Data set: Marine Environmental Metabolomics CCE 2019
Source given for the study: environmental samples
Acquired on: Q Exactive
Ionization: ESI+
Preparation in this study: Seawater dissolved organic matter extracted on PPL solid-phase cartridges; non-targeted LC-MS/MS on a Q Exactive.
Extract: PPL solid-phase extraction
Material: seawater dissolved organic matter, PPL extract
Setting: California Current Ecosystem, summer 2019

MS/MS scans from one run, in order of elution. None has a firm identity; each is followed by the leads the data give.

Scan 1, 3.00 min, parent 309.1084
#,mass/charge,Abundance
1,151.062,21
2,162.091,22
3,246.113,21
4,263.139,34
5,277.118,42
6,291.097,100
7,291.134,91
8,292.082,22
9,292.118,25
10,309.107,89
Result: Ion formula probably C14H17N2O6+.

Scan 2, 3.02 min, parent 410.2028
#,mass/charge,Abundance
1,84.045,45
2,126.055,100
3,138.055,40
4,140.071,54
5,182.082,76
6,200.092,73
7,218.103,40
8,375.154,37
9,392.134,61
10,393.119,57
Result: By mass alone: 84.045 C4H6NO+. Often a marker: 84.045 (glutamate or glutamine fragment); isomers are possible. Candidate ion formulas, none certain: C17H32NO10+, score 0.28. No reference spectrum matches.

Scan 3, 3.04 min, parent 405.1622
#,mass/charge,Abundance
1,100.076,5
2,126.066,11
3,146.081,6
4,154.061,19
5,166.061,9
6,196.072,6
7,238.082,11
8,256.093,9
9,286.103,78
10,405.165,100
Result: By mass alone: 154.061 C6H8N3O2+, 146.081 C6H12NO3+, 126.066 C5H8N3O+, 100.076 C5H10NO+. Candidate ion formulas, none certain: C15H25N4O9+, score 0.10. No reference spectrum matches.

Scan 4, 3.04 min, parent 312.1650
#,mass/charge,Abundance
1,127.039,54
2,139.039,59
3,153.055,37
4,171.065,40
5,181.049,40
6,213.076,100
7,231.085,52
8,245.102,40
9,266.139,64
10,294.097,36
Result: Ion C12H26NO8+, likely [M+NH4]+ of C12H22O8; structure open.
Fragment ions: 127.039: C6H7O3+; 139.039: C7H7O3+; 153.055: C8H9O3+; 171.065: C8H11O4+; 181.049: C9H9O4+; 213.076: C10H13O5+ loss of C2H13NO3; 245.102: C11H17O6+ loss of CH9NO2

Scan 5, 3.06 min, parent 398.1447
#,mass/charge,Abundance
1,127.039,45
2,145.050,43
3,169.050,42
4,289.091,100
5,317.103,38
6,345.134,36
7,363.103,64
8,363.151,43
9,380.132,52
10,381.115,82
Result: Ion C18H24NO9+, likely [M+NH4]+ of C18H20O9; structure open.
Structure candidates for C18H20O9 [M+NH4]+, most likely first: CC12C(=O)OC3C1C(C)(C1=CC(=O)OC(C(O)CO)C14OC34)C1OC1C2O 5%; CC1C(=O)OC2C(O)C34C5CC(C)C36C(OC(=O)C6C)OC4(C(=O)O5)C12O 5%; not listed 90%
Fragment ions: 127.039: C6H7O3+; 145.050: C6H9O4+; 169.050: C8H9O4+; 317.103: C17H17O6+ loss of CH7NO3

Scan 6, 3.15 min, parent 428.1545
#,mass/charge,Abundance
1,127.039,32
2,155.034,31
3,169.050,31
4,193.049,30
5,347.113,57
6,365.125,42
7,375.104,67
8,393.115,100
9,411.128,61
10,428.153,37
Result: Ion C19H26NO10+, likely [M+NH4]+ of C19H22O10; structure open.
Fragment ions: 127.039: C6H7O3+; 155.034: C7H7O4+; 169.050: C8H9O4+; 347.113: C18H19O7+ loss of CH7NO3; 365.125: C18H21O8+ loss of CH5NO2; 411.128: C19H23O10+ loss of NH3; 428.153: precursor

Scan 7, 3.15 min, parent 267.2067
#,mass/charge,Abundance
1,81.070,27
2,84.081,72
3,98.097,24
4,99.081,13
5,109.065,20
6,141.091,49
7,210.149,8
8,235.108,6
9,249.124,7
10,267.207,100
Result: Candidate ion formulas, none certain: C15H27N2O2+, score 0.57. The first would be C15H26N2O2 as [M+H]+. If C15H27N2O2+: fragments: 210.149 C12H20NO2+, 141.091 C8H13O2+, 109.065 C7H9O+, 99.081 C6H11O+, 98.097 C6H12N+, 84.081 C5H10N+, 81.070 C6H9+. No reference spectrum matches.

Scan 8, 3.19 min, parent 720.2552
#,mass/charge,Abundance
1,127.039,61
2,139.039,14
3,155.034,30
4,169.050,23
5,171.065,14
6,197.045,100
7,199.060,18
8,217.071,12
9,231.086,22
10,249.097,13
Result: Ion C27H46NO21+, likely [M+NH4]+ of C27H42O21; structure open.
Fragment ions: 127.039: C6H7O3+; 139.039: C7H7O3+; 155.034: C7H7O4+; 169.050: C8H9O4+; 171.065: C8H11O4+; 197.045: C9H9O5+; 199.060: C9H11O5+; 217.071: C9H13O6+; 231.086: C10H15O6+; 249.097: C10H17O7+

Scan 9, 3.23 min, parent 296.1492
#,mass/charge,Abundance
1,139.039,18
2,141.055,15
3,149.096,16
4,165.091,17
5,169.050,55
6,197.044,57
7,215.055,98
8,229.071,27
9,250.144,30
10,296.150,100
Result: Ion C15H22NO5+, likely [M+H]+ of C15H21NO5; structure open.
Fragment ions: 139.039: C7H7O3+; 141.055: C7H9O3+; 149.096: C10H13O+; 165.091: C10H13O2+; 169.050: C8H9O4+; 197.044: C9H9O5+ loss of C6H13N; 250.144: C14H20NO3+ loss of CH2O2; 296.150: precursor

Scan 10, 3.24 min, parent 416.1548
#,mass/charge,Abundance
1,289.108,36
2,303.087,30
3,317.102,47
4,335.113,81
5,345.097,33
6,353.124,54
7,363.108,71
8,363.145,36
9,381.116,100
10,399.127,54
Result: Ion C18H26NO10+, likely [M+NH4]+ of C18H22O10; structure open.
Fragment ions: 289.108: C16H17O5+; 303.087: C16H15O6+; 317.102: C17H17O6+ loss of CH9NO4; 335.113: C17H19O7+ loss of CH7NO3; 345.097: C18H17O7+ loss of H9NO3; 353.124: C17H21O8+ loss of CH5NO2; 363.108: C18H19O8+ loss of 2 H2O + NH3

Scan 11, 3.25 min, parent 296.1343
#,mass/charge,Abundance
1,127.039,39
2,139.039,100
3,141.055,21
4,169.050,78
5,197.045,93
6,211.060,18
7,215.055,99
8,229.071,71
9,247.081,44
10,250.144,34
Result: Ion C11H22NO8+, likely [M+NH4]+ of C11H18O8; structure open.
Fragment ions: 127.039: C6H7O3+; 139.039: C7H7O3+; 141.055: C7H9O3+; 169.050: C8H9O4+; 197.045: C9H9O5+ loss of C2H13NO3; 211.060: C10H11O5+ loss of CH11NO3; 215.055: C9H11O6+ loss of C2H11NO2; 229.071: C10H13O6+ loss of CH9NO2; 247.081: C10H15O7+ loss of CH7NO

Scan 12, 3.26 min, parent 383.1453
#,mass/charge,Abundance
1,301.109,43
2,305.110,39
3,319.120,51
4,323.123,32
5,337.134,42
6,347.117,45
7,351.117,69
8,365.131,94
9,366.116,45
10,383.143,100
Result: Formula: undetermined. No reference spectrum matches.

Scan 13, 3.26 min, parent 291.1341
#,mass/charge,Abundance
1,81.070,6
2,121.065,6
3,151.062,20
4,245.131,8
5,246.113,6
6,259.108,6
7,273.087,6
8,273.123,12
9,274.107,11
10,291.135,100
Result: Ion formula probably C15H19N2O4+.
Fragment ions: 81.070: C6H9+; 121.065: C8H9O+; 246.113: C14H16NO3+ loss of CH3NO; 259.108: C14H15N2O3+ loss of CH4O; 273.123: C15H17N2O3+ loss of H2O; 274.107: C15H16NO4+ loss of NH3; 291.135: precursor

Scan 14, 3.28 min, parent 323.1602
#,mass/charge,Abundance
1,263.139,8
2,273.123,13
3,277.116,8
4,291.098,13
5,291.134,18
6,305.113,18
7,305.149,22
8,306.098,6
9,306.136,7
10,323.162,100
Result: Ion formula probably C16H23N2O5+.
Fragment ions: 263.139: C14H19N2O3+ loss of C2H4O2; 273.123: C15H17N2O3+ loss of CH6O2; 291.134: C15H19N2O4+ loss of CH4O; 305.149: C16H21N2O4+ loss of H2O; 306.136: C16H20NO5+ loss of NH3; 323.162: precursor

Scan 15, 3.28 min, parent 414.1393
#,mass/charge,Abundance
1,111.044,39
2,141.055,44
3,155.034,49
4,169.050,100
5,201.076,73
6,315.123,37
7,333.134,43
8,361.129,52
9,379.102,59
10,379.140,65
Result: Ion C18H24NO10+, likely [M+NH4]+ of C18H20O10; structure open.
Fragment ions: 111.044: C6H7O2+; 141.055: C7H9O3+; 155.034: C7H7O4+; 169.050: C8H9O4+; 201.076: C9H13O5+; 379.102: C18H19O9+ loss of H2O + NH3

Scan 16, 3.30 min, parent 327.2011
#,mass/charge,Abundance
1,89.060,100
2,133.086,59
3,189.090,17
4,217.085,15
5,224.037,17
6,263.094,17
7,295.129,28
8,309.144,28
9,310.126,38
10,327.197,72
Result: By mass alone: 89.060 C4H9O2+. Often a marker: 89.060 (polyethylene glycol unit); isomers are possible. Formula: undetermined. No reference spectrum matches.

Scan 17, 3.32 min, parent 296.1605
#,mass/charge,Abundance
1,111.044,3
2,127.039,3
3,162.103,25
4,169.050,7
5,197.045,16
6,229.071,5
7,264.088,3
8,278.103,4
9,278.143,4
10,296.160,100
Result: Ion formula probably C14H22N3O4+. This ion alone may not settle the call.
Fragment ions: 111.044: C6H7O2+; 127.039: C6H7O3+; 162.103: C9H12N3+; 169.050: C8H9O4+; 197.045: C7H7N3O4+•; 296.160: precursor

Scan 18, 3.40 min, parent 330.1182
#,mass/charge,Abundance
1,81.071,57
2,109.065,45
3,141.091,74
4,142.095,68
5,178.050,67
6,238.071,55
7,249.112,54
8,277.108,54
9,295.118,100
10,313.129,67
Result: Ion formula probably C14H20NO8+.
Fragment ions: 81.071: C6H9+; 109.065: C7H9O+; 141.091: C8H13O2+; 178.050: C9H8NO3+; 238.071: C11H12NO5+ loss of C3H8O3

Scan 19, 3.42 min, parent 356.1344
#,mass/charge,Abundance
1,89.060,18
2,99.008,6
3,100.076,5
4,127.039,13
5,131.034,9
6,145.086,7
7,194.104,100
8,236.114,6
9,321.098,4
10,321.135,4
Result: Ion formula probably C16H22NO8+.
Fragment ions: 89.060: C4H9O2+; 99.008: C4H3O3+; 100.076: C5H10NO+; 127.039: C6H7O3+; 131.034: C5H7O4+; 145.086: C7H13O3+; 194.104: C7H16NO5+; 236.114: C9H18NO6+; 321.098: C16H17O7+ loss of H2O + NH3

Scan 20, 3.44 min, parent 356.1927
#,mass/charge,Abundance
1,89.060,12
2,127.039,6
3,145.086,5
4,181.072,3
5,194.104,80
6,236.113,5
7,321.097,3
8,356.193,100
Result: By mass alone: 89.060 C4H9O2+. Often a marker: 89.060 (polyethylene glycol unit); isomers are possible. Formula: undetermined. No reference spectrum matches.

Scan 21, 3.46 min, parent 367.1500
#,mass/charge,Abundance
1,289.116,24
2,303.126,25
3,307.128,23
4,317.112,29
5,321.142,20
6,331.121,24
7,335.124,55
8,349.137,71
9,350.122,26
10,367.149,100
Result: The ion is C17H23N2O7+. A better scan would help confirm this.

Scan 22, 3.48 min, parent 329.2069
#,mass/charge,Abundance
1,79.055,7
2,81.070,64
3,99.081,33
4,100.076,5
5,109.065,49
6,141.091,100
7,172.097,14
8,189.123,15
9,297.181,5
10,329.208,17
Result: Candidate ion formulas, none certain: C16H29N2O5+, score 0.54. The first would be C16H28N2O5 as [M+H]+. If C16H29N2O5+: assigned ions: 297.181 C15H25N2O4+, 189.123 C8H17N2O3+, 172.097 C8H14NO3+, 141.091 C8H13O2+, 109.065 C7H9O+, 100.076 C5H10NO+, 99.081 C6H11O+, 81.070 C6H9+, 79.055 C6H7+. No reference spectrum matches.

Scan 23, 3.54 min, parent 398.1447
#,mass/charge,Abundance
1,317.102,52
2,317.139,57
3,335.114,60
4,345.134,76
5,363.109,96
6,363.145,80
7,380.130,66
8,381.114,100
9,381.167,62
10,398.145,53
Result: The ion is C18H24NO9+.
Fragment ions: 317.102: C17H17O6+ loss of CH7NO3; 335.114: C17H19O7+ loss of CH5NO2; 363.109: C18H19O8+ loss of H2O + NH3; 398.145: precursor

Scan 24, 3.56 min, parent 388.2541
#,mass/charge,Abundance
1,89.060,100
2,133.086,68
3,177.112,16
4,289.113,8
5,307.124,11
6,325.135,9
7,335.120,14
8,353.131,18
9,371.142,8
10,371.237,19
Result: Tentatively Octaethylene glycol, OCCOCCOCCOCCOCCOCCOCCOCCO (C16H34O9, [M+NH4]+). Likely class: Organooxygen compounds.
Structure candidates for C16H34O9 [M+NH4]+, most likely first: Octaethylene glycol, OCCOCCOCCOCCOCCOCCOCCOCCO 59%; not listed 41%
Fragment ions: 89.060: C4H9O2+; 133.086: C6H13O3+; 177.112: C8H17O4+

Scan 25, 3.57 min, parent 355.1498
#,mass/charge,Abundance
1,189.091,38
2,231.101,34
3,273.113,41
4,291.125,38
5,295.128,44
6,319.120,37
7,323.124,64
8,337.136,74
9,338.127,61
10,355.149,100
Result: The ion is C16H23N2O7+. This ion alone may not settle the call.
Fragment ions: 295.128: C14H19N2O5+ loss of C2H4O2; 323.124: C15H19N2O6+ loss of CH4O; 355.149: precursor

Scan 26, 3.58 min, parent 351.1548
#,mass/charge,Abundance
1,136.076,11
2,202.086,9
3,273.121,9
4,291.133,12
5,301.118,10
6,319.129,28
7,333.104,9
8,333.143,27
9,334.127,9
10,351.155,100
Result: Ion formula probably C17H23N2O6+.
Fragment ions: 136.076: C8H10NO+; 202.086: C12H12NO2+; 273.121: C12H19NO6+•; 301.118: C16H17N2O4+ loss of CH6O2; 319.129: C16H19N2O5+ loss of CH4O; 351.155: precursor

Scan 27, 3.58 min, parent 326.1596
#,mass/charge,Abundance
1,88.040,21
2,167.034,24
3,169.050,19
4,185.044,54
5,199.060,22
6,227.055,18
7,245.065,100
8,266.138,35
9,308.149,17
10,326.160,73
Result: Ion C16H24NO6+, likely [M+H]+ of C16H23NO6; structure open.
Fragment ions: 88.040: C3H6NO2+; 167.034: C8H7O4+; 169.050: C8H9O4+; 185.044: C8H9O5+; 199.060: C9H11O5+; 227.055: C10H11O6+ loss of C6H13N; 266.138: C14H20NO4+ loss of C2H4O2; 308.149: C16H22NO5+ loss of H2O; 326.160: precursor

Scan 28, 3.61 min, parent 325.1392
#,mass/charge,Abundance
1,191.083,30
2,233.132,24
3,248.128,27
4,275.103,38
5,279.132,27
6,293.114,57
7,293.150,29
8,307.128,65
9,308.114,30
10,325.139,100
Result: The ion is C15H21N2O6+.
Fragment ions: 191.083: C10H11N2O2+; 248.128: C14H18NO3+ loss of CH3NO3; 275.103: C14H15N2O4+ loss of CH6O2; 293.114: C14H17N2O5+ loss of CH4O; 308.114: C15H18NO6+ loss of NH3; 325.139: precursor

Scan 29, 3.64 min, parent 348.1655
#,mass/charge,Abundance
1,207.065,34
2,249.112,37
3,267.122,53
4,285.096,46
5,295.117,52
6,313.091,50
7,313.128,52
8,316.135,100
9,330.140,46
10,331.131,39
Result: The ion is C15H26NO8+.
Fragment ions: 285.096: C13H17O7+ loss of C2H9NO; 295.117: C15H19O6+ loss of 2 H2O + NH3; 313.128: C15H21O7+ loss of H2O + NH3

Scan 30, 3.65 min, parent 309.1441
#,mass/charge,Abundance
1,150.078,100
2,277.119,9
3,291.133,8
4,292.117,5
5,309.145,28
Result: The ion is C15H21N2O5+. A better scan would help confirm this.
